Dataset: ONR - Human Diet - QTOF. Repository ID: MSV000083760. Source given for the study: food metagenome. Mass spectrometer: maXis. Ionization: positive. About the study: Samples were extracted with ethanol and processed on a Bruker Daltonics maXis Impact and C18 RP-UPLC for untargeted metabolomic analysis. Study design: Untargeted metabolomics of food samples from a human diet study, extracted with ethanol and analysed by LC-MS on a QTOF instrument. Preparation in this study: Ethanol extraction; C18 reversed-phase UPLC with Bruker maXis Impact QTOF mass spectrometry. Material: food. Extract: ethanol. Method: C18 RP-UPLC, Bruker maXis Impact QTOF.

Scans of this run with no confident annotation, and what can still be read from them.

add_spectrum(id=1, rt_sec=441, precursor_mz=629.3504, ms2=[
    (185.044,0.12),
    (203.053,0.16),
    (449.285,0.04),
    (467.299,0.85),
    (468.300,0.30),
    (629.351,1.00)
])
Tentatively CCCCCCCCC=CCCCCCCCC(=O)OCC1OC(OC2(CO)OC(CO)C(O)C2O)C(O)C(O)C1O or a related isomer (C30H54O12, [M+Na]+).
Chance of each structure for C30H54O12 [M+Na]+: CCCCCCCCC=CCCCCCCCC(=O)OCC1OC(CO)(OC2OC(CO)C(O)C(O)C2O)C(O)C1O 12% | CCCCCCCCC=CCCCCCCCC(=O)OCC1OC(OC2OC(CO)C(O)C(O)C2O)C(O)C(O)C1O 6% | CCCCCCCCC=CCCCCCCCC(=O)OC1C(O)C(CO)OC1(CO)OC1OC(CO)C(O)C(O)C1O 6% | CCCCCCCCC=CCCCCCCCC(=O)OCC1OC(OC2(CO)OC(CO)C(O)C2O)C(O)C(O)C1O 6% | CCCCCCCCC=CCCCCCCCC(=O)OCC1(OC2OC(CO)C(O)C(O)C2O)OC(CO)C(O)C1O 4% | none of these 66%
Peak formulas, by exact mass: m/z 185.044 C8H9O5+ | m/z 203.053 C6H12NaO6+ | m/z 467.299 C24H44NaO7+ | m/z 629.351 C30H54NaO12+ precursor

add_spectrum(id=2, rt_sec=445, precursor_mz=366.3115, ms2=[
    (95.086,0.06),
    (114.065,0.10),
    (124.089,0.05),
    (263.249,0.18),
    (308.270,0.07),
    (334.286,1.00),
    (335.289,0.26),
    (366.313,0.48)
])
Ion formula probably C21H40N3O2+.
Peak formulas, by exact mass: m/z 95.086 C7H11+ | m/z 263.249 C17H31N2+ | m/z 308.270 C18H34N3O+ (C3H6O lost) | m/z 334.286 C20H36N3O+ (CH4O lost) | m/z 366.313 C21H40N3O2+ precursor

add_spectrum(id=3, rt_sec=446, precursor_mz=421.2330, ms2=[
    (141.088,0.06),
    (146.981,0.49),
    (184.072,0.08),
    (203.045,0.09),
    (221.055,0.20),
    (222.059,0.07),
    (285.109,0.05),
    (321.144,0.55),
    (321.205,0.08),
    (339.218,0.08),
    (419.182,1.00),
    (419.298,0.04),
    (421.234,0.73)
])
Ion formula C18H39NaO7P+; adduct and structure open. Class: Organic phosphoric acids and derivatives.
Peak formulas, by exact mass: m/z 146.981 C2H5NaO4P+ | m/z 203.045 C6H13NaO4P+ | m/z 221.055 C6H15NaO5P+ | m/z 285.109 C10H22O7P+ | m/z 321.144 C12H27NaO6P+ | m/z 421.234 C18H39NaO7P+ precursor

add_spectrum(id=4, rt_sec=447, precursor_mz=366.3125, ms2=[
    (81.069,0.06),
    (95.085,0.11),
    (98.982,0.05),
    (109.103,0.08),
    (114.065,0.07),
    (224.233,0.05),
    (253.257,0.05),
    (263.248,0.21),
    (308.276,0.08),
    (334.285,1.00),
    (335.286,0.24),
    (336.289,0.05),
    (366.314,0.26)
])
Ion formula probably C21H40N3O2+. A better scan would help confirm this.
Peak formulas, by exact mass: m/z 95.085 C7H11+ | m/z 114.065 C4H8N3O+ | m/z 263.248 C17H31N2+ | m/z 334.285 C20H36N3O+ (CH4O lost) | m/z 366.314 C21H40N3O2+ precursor

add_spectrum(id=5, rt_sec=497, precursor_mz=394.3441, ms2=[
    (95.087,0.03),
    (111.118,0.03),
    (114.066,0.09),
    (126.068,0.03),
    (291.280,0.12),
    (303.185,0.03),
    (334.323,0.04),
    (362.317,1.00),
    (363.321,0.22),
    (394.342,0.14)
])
Mass differences fit CH4O to 362.317. Fragments with one fitting formula: 114.066 C4H8N3O+. Tentative formulas, best first: C23H44N3O2+ (score 0.09, explains 62%).

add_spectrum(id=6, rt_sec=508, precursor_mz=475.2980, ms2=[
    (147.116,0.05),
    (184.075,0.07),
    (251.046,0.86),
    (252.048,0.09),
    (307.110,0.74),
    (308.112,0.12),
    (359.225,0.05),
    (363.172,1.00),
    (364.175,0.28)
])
Tentatively bis(2,4-ditert-butylphenyl) hydrogen phosphate, CC(C)(C)c1ccc(OP(=O)(O)Oc2ccc(C(C)(C)C)cc2C(C)(C)C)c(C(C)(C)C)c1 (C28H43O4P, [M+H]+). Class: Organic phosphoric acids and derivatives. A better scan would help confirm this.
Chance of each structure for C28H43O4P [M+H]+: bis(2,4-ditert-butylphenyl) hydrogen phosphate, CC(C)(C)c1ccc(OP(=O)(O)Oc2ccc(C(C)(C)C)cc2C(C)(C)C)c(C(C)(C)C)c1 64% | none of these 36%
Peak formulas, by exact mass: m/z 307.110 C16H20O4P+ | m/z 363.172 C20H28O4P+

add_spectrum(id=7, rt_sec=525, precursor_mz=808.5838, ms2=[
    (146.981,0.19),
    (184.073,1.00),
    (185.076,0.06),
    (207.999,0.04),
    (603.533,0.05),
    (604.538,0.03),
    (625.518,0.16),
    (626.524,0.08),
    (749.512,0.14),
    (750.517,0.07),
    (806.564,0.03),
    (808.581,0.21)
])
Ion formula probably C44H84NNaO8P+. Class: Glycerophospholipids. Another ion of the same compound would help confirm this.
Peak formulas, by exact mass: m/z 146.981 C2H5NaO4P+ | m/z 603.533 C37H72NaO4+ | m/z 626.524 C35H74NNaO4P+ | m/z 749.512 C41H75NaO8P+ (C3H9N lost) | m/z 808.581 C44H84NNaO8P+ precursor

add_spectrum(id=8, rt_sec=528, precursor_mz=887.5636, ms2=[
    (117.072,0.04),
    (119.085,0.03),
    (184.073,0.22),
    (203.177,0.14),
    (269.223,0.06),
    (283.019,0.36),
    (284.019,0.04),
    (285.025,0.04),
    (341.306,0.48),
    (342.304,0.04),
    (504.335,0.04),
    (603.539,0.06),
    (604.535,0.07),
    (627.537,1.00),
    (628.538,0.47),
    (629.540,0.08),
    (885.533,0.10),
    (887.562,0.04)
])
C45H85NaO13P+; most likely C45H85O13P as [M+Na]+. No structure assigned. Class: Glycerophospholipids. A better scan would help confirm this.
Peak formulas, by exact mass: m/z 184.073 C9H12O4+• | m/z 283.019 C6H13NaO9P+ | m/z 341.306 C21H41O3+ | m/z 627.537 C41H71O4+ | m/z 887.562 C45H85NaO13P+ precursor

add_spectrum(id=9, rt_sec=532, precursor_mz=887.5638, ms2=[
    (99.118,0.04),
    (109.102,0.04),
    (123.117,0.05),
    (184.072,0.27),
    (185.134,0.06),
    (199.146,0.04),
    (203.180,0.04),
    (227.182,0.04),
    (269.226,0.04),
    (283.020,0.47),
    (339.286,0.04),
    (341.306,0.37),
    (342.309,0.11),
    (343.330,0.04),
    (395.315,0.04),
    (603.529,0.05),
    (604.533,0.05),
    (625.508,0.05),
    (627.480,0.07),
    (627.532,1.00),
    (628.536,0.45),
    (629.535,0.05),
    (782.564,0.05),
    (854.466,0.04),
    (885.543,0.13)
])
C45H85NaO13P+; most likely C45H85O13P as [M+Na]+. No structure assigned. Class: Glycerophospholipids. A better scan would help confirm this.
Peak formulas, by exact mass: m/z 109.102 C8H13+ | m/z 123.117 C9H15+ | m/z 203.180 C15H23+ | m/z 283.020 C6H13NaO9P+ | m/z 341.306 C21H41O3+ | m/z 395.315 C24H43O4+ | m/z 627.480 C34H68NaO8+ | m/z 627.532 C39H72NaO4+

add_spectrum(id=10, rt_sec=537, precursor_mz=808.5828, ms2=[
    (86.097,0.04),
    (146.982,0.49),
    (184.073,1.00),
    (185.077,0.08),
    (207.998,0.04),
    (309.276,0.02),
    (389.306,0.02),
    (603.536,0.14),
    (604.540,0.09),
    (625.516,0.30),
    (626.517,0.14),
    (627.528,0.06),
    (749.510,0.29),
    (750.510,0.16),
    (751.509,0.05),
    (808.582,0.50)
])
Ion formula probably C44H84NNaO8P+. Class: Glycerophospholipids. Another ion of the same compound would help confirm this.
Peak formulas, by exact mass: m/z 146.982 C2H5NaO4P+ | m/z 207.998 C3H8NNaO6P+ | m/z 603.536 C39H71O4+ | m/z 749.510 C41H75NaO8P+ (C3H9N lost) | m/z 808.582 C44H84NNaO8P+ precursor

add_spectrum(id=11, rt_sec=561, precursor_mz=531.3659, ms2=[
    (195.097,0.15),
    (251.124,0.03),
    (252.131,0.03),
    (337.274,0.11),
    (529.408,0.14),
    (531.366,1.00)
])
Ion formula probably C30H52NaO6+. A better scan would help confirm this.

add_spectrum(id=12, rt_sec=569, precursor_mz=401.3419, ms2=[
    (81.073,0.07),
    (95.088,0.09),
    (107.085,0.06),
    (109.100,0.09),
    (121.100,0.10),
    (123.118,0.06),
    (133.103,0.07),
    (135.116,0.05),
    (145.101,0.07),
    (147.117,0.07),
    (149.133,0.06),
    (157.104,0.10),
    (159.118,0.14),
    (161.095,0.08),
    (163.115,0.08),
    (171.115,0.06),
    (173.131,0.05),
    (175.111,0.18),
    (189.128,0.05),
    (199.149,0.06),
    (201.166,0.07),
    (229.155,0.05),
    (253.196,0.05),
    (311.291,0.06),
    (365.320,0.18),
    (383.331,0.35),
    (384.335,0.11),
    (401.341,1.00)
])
Ion formula C27H45O2+; adduct and structure open. A better scan would help confirm this.

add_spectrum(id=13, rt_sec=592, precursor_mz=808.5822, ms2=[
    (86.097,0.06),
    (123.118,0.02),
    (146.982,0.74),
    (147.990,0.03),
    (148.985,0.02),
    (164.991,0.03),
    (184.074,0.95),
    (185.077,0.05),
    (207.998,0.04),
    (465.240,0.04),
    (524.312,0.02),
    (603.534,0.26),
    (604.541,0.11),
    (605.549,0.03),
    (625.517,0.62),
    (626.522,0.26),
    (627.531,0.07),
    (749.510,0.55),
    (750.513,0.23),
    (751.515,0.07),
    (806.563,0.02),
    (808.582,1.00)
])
Ion formula probably C44H84NNaO8P+. A better scan would help confirm this.
Peak formulas, by exact mass: m/z 86.097 C5H12N+ | m/z 146.982 C2H5NaO4P+ | m/z 627.531 C39H72NaO4+ | m/z 749.510 C41H75NaO8P+ (C3H9N lost) | m/z 808.582 C44H84NNaO8P+ precursor

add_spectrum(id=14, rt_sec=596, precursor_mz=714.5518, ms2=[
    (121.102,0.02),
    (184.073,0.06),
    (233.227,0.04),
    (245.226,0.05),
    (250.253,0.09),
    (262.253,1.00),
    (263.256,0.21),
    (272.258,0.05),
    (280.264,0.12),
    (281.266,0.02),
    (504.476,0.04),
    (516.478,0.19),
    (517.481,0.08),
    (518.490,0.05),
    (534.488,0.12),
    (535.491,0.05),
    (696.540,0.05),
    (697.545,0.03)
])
A weak lead: HexCer 34:2;O3, C40H75NO9, [M+H]+.
Peak formulas, by exact mass: m/z 245.226 C18H29+ | m/z 250.253 C17H32N+ | m/z 262.253 C18H32N+ | m/z 272.258 C16H34NO2+ | m/z 280.264 C18H34NO+ | m/z 516.478 C34H62NO2+ | m/z 534.488 C34H64NO3+ | m/z 696.540 C40H74NO8+ (H2O lost)

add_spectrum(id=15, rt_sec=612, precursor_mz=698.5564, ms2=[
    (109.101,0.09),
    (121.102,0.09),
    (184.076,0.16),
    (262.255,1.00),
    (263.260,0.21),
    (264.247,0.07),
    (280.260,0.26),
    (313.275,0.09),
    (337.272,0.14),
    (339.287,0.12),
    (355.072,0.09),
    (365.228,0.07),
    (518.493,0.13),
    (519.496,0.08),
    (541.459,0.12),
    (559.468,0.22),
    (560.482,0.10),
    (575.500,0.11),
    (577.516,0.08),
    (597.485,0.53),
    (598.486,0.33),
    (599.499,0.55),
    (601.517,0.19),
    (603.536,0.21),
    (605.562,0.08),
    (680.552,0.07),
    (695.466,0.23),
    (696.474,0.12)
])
Ion formula C40H76NO8+; adduct and structure open.

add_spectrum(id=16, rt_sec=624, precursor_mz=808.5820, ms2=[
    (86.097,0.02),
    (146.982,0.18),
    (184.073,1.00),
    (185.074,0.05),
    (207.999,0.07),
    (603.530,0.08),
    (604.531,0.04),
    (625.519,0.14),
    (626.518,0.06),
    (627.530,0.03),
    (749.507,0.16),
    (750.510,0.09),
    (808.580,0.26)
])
Ion formula probably C44H84NNaO8P+. Class: Glycerophospholipids. Another ion of the same compound would help confirm this.
Peak formulas, by exact mass: m/z 146.982 C2H5NaO4P+ | m/z 207.999 C3H8NNaO6P+ | m/z 808.580 C44H84NNaO8P+ precursor

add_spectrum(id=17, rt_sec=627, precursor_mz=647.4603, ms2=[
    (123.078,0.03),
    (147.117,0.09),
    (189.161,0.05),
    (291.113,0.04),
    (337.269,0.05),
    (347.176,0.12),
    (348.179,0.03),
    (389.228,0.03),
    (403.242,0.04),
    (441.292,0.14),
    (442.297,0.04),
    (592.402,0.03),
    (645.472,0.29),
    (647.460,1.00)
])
Ion formula C42H64O3P+; adduct and structure open. A better scan would help confirm this.

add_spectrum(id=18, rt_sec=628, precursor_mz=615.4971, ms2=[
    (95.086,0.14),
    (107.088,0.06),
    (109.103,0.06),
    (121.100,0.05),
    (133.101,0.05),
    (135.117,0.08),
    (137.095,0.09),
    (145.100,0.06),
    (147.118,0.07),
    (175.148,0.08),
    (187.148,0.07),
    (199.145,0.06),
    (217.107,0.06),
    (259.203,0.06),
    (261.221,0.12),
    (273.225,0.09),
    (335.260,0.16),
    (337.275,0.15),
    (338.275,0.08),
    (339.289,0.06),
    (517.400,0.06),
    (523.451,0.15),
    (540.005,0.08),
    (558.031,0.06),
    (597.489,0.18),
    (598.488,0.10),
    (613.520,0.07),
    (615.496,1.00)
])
C39H67O5+; most likely C39H66O5 as [M+H]+. No structure assigned.

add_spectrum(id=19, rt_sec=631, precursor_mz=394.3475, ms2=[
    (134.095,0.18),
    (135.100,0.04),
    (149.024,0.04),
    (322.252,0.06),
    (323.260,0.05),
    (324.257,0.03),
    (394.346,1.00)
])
Ion formula C28H44N+; adduct and structure open. A better scan would help confirm this.
